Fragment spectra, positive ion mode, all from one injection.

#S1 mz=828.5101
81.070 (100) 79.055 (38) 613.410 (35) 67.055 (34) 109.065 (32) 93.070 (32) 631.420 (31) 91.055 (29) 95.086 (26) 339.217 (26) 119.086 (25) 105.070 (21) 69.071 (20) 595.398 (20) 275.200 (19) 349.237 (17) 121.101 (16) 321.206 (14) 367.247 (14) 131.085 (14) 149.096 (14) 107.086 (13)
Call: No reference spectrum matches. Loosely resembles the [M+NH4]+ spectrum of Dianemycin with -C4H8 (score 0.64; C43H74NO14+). No formula scored well. Low-mass fragments fit 149.096 C10H13O+, 131.085 C10H11+, 121.101 C9H13+, 119.086 C9H11+, 109.065 C7H9O+, 107.086 C8H11+, 105.070 C8H9+, 95.086 C7H11+, 93.070 C7H9+, 91.055 C7H7+, 81.070 C6H9+, 79.055 C6H7+, 69.071 C5H9+, 67.055 C5H7+. Often a marker: 91.055 (benzyl or tropylium); isomers are possible. Collision energy 27.5.

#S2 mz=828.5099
81.070 (100) [C6H9+] 67.055 (77) [C5H7+] 79.055 (74) [C6H7+] 93.070 (71) [C7H9+] 69.071 (53) [C5H9+] 95.086 (52) [C7H11+] 91.055 (52) [C7H7+] 335.258 (46) [C21H35O3+] 631.421 (41) [C37H59O8+ (loss of C6H15NO6)] 371.206 (41) [C19H31O7+] 107.086 (39) [C8H11+] 119.086 (34) [C9H11+] 105.070 (29) [C8H9+] 109.101 (26) [C8H13+] 129.055 (25) [C6H9O3+] 184.074 (25) [C9H12O4+•] 121.101 (22) [C9H13+] 135.080 (21) [C9H11O+] 95.049 (20) [C6H7O+] 131.085 (19) [C10H11+] 597.411 (18) 135.117 (18) [C10H15+]
Call: Best ion formula, uncertain: C43H74NO14+. Estimated probability 0.63. Collision energy 27.5.

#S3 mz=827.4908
827.490 (100) [C45H72NaO12+ (precursor)] 67.055 (31) [C5H7+] 81.070 (28) [C6H9+] 95.086 (21) [C7H11+] 79.055 (20) [C6H7+] 93.070 (18) [C7H9+] 107.086 (16) [C8H11+] 91.055 (16) [C7H7+] 105.070 (12) [C8H9+] 69.070 (11) [C5H9+] 97.029 (9) [C5H5O2+] 133.102 (9) [C10H13+] 85.029 (9) [C4H5O2+] 337.273 (9) [C19H38NaO3+] 121.101 (8) [C9H13+] 83.086 (8) [C6H11+] 61.029 (8) [C2H5O2+] 109.102 (8) [C8H13+] 73.029 (7) [C3H5O2+] 809.481 (7) [C45H70NaO11+ (loss of H2O)] 531.405 (7) [C33H55O5+] 69.034 (6) [C4H5O+]
Call: Ion C45H72NaO12+, likely [M+Na]+ of C45H72O12; structure open. Estimated probability 0.75. Collision energy 27.5.

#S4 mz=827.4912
827.490 (100) [C45H72NaO12+ (precursor)] 85.029 (7) [C4H5O2+] 67.055 (6) [C5H7+] 331.188 (6) [C18H28NaO4+] 81.070 (6) [C6H9+] 97.029 (6) [C5H5O2+] 519.294 (6) 93.070 (5) [C7H9+] 79.055 (5) [C6H7+] 61.029 (5) [C2H5O2+] 73.029 (4) [C3H5O2+] 91.040 (4) [C3H7O3+] 91.055 (4) [C7H7+] 95.086 (4) [C7H11+] 109.101 (4) [C8H13+] 69.034 (2) [C4H5O+] 549.269 (2) 243.084 (2) [C9H16NaO6+] 131.086 (2) [C10H11+] 107.086 (1) [C8H11+] 145.101 (1) [C11H13+] 184.074 (1)
Call: Ion C45H72NaO12+, likely [M+Na]+ of C45H72O12; structure open. Estimated probability 0.77. Collision energy 27.5.

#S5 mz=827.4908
827.490 (100) [C45H72NaO12+ (precursor)] 67.055 (12) [C5H7+] 81.070 (10) [C6H9+] 519.291 (8) [C27H44NaO8+] 79.055 (7) [C6H7+] 93.070 (7) [C7H9+] 95.086 (7) [C7H11+] 61.029 (7) [C2H5O2+] 85.029 (6) [C4H5O2+] 73.029 (5) [C3H5O2+] 91.055 (5) [C7H7+] 107.086 (5) [C8H11+] 97.029 (4) [C5H5O2+] 105.070 (4) [C8H9+] 69.034 (4) [C4H5O+] 119.085 (4) [C9H11+] 69.070 (4) [C5H9+] 91.039 (4) [C3H7O3+] 243.084 (3) [C9H16NaO6+] 109.102 (3) [C8H13+] 331.188 (3) [C18H28NaO4+] 81.034 (3) [C5H5O+]
Call: Ion C45H72NaO12+, likely [M+Na]+ of C45H72O12; structure open. Estimated probability 0.78. Collision energy 27.5.

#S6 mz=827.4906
827.490 (100) [C45H72NaO12+ (precursor)] 67.055 (11) [C5H7+] 81.070 (9) [C6H9+] 79.055 (7) [C6H7+] 93.070 (7) [C7H9+] 95.086 (7) [C7H11+] 69.034 (7) [C4H5O+] 61.029 (6) [C2H5O2+] 91.055 (6) [C7H7+] 69.071 (5) [C5H9+] 97.029 (5) [C5H5O2+] 107.086 (5) [C8H11+] 85.029 (5) [C4H5O2+] 519.292 (5) [C27H44NaO8+] 105.070 (5) [C8H9+] 549.263 (5) 109.102 (3) [C8H13+] 97.102 (3) [C7H13+] 73.029 (3) [C3H5O2+] 91.040 (3) [C3H7O3+] 119.086 (3) [C9H11+] 83.086 (3) [C6H11+]
Call: Ion C45H72NaO12+, likely [M+Na]+ of C45H72O12; structure open. Estimated probability 0.78. Collision energy 27.5.

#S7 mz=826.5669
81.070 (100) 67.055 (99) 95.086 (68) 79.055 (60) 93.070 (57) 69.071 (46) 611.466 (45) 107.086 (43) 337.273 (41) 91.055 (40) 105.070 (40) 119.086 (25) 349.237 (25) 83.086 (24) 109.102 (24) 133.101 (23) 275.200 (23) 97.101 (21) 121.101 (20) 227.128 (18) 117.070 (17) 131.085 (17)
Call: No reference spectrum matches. No formula scored well. Low-mass fragments fit 133.101 C10H13+, 131.085 C10H11+, 121.101 C9H13+, 119.086 C9H11+, 117.070 C9H9+, 109.102 C8H13+, 107.086 C8H11+, 105.070 C8H9+, 97.101 C7H13+, 95.086 C7H11+, 93.070 C7H9+, 91.055 C7H7+, 83.086 C6H11+, 81.070 C6H9+, 79.055 C6H7+, 69.071 C5H9+, 67.055 C5H7+. Often a marker: 91.055 (benzyl or tropylium); isomers are possible. Collision energy 27.5.

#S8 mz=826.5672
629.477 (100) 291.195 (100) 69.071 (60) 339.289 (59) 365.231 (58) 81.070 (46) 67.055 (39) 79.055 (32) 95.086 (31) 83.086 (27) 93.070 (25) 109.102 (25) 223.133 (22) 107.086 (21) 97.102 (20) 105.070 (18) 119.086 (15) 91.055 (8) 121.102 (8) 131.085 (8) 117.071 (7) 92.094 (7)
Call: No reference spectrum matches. No formula scored well. Low-mass fragments fit 131.085 C10H11+, 121.102 C9H13+, 119.086 C9H11+, 117.071 C9H9+, 109.102 C8H13+, 107.086 C8H11+, 105.070 C8H9+, 97.102 C7H13+, 95.086 C7H11+, 93.070 C7H9+, 91.055 C7H7+, 83.086 C6H11+, 81.070 C6H9+, 79.055 C6H7+, 69.071 C5H9+. Collision energy 27.5.

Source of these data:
Species named by the depositors: Cycas revoluta
MS platform: Q Exactive
Study: Reference metabolome of Cycas revoluta, several tissues, redundant spectra removed
